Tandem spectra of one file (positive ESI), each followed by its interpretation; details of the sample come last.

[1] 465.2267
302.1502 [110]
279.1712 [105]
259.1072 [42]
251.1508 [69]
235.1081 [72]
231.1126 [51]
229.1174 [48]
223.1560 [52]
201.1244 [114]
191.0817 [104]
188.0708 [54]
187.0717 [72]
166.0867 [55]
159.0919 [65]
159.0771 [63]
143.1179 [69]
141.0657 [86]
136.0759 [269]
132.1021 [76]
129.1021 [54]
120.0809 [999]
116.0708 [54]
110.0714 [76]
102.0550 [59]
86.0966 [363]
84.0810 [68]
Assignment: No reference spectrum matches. Ranked ion formulas (unconfirmed): C20H37N2O8S+ (96% of fragment height). Small ions: 159.0919 C10H11N2+, 141.0657 C6H9N2O2+, 136.0759 C8H10NO+, 132.1021 C6H14NO2+, 120.0809 C8H10N+, 116.0708 C5H10NO2+, 110.0714 C5H8N3+, 102.0550 C4H8NO2+, 86.0966 C5H12N+, 84.0810 C5H10N+. Commonly read as 136.0759 (tyrosine immonium), 120.0809 (phenylalanine immonium), 86.0966 (leucine or isoleucine immonium), though other structures fit. Retention time: 2.7 min.

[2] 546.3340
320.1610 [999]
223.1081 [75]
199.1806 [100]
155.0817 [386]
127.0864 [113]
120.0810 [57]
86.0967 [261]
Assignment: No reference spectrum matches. Ranked ion formulas (unconfirmed): C33H44N3O4+ (95% of fragment height). Small ions: 155.0817 C7H11N2O2+, 120.0810 C8H10N+, 86.0967 C5H12N+. Commonly read as 86.0967 (leucine or isoleucine immonium), though other structures fit. Retention time: 2.9 min.

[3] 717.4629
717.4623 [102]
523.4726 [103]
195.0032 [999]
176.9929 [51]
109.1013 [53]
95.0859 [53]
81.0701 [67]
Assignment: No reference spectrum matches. No confident formula. Small ions: 109.1013 C8H13+, 95.0859 C7H11+, 81.0701 C6H9+. Retention time: 6.2 min.

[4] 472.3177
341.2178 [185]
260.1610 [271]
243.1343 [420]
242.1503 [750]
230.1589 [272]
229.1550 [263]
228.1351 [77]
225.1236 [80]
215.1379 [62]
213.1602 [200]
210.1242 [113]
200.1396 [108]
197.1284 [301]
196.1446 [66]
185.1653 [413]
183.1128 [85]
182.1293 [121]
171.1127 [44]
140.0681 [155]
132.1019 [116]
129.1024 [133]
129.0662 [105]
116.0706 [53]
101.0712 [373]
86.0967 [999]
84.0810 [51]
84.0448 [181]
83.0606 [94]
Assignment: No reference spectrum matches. Ranked ion formulas (unconfirmed): C27H42N3O4+ (86% of fragment height). The first would be C27H41N3O4 as [M+H]+. Assuming C27H42N3O4+: fragments: 260.1610 C11H22N3O4+, 243.1343 C11H19N2O4+, 242.1503 C11H20N3O3+, 229.1550 C11H21N2O3+, 228.1351 C10H18N3O3+, 225.1236 C11H17N2O3+, 213.1602 C11H21N2O2+, 210.1242 C10H16N3O2+, 200.1396 C9H18N3O2+, 197.1284 C10H17N2O2+, 196.1446 C10H18N3O+, 185.1653 C10H21N2O+, 183.1128 C9H15N2O2+, 182.1293 C9H16N3O+, 171.1127 C8H15N2O2+, 132.1019 C6H14NO2+, 129.1024 C6H13N2O+, 129.0662 C5H9N2O2+, 116.0706 C5H10NO2+, 101.0712 C4H9N2O+, 86.0967 C5H12N+, 84.0810 C5H10N+, 84.0448 C4H6NO+, 83.0606 C4H7N2+. Retention time: 2.5 min.

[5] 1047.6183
443.0959 [192]
317.0641 [149] <C9H18O10P+>
299.0528 [350] <C9H16O9P+>
281.0424 [203] <C9H14O8P+>
263.0319 [189] <C9H12O7P+>
225.0163 [188] <C6H10O7P+>
207.0054 [101] <C6H8O6P+>
183.0652 [65] <C9H11O4+>
183.0054 [429] <C4H8O6P+>
173.0212 [625] <C3H10O6P+>
165.0550 [44] <C9H9O3+>
155.0105 [319] <C3H8O5P+>
145.0498 [201] <C6H9O4+>
136.9999 [44] <C3H6O4P+>
127.0392 [861] <C6H7O3+>
109.0286 [415] <C6H5O2+>
98.9843 [999] <H4O4P+>
81.0339 [73] <C5H5O+>
Assignment: Best ion formula, uncertain: C50H96O20P+. Retention time: 7.7 min.

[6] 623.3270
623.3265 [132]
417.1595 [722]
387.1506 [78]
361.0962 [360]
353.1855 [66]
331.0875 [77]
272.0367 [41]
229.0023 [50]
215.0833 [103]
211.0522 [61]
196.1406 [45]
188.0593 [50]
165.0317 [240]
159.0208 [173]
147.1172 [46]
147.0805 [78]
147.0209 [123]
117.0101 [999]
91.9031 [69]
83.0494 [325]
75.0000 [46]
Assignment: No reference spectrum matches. Ranked ion formulas (unconfirmed): C33H53O7P2+ (90% of fragment height). Small ions: 83.0494 C5H7O+. Retention time: 5.9 min.

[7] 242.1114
242.1114 [999] <C8H17N3NaO4+ (precursor)>
224.1009 [55] <C8H15N3NaO3+>
194.0898 [27] <C7H13N3NaO2+>
183.0743 [359] <C6H12N2NaO3+>
177.9802 [40]
165.0640 [107] <C6H10N2NaO2+>
159.9694 [45]
146.8485 [15]
136.0373 [17] <C5H7NNaO2+>
131.9744 [27]
91.9036 [18]
84.0809 [18] <C5H10N+>
82.0264 [47] <C2H5NNaO+>
Assignment: Ion C8H17N3NaO4+, likely [M+Na]+ of C8H17N3O4; structure open. Retention time: 4.6 min.

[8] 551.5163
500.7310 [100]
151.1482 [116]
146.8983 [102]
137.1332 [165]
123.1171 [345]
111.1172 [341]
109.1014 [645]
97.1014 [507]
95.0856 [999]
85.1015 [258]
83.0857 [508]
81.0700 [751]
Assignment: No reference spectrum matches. No confident formula. Small ions: 151.1482 C11H19+, 137.1332 C10H17+, 123.1171 C9H15+, 111.1172 C8H15+, 109.1014 C8H13+, 97.1014 C7H13+, 95.0856 C7H11+, 85.1015 C6H13+, 83.0857 C6H11+, 81.0700 C6H9+. Retention time: 7.5 min.

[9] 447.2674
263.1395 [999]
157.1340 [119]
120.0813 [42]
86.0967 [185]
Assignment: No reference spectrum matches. Ranked ion formulas (unconfirmed): C25H39N2O3S+ (90% of fragment height). The first would be C25H38N2O3S as [M+H]+. Assuming C25H39N2O3S+: assigned ions: 263.1395 C14H19N2O3+, 157.1340 C8H17N2O+, 120.0813 C8H10N+, 86.0967 C5H12N+. Retention time: 2.8 min.

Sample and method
Organism or sample type: Bacillus subtilis
Instrument: Q Exactive
Data set: Bacillus-Fungus interaction IV
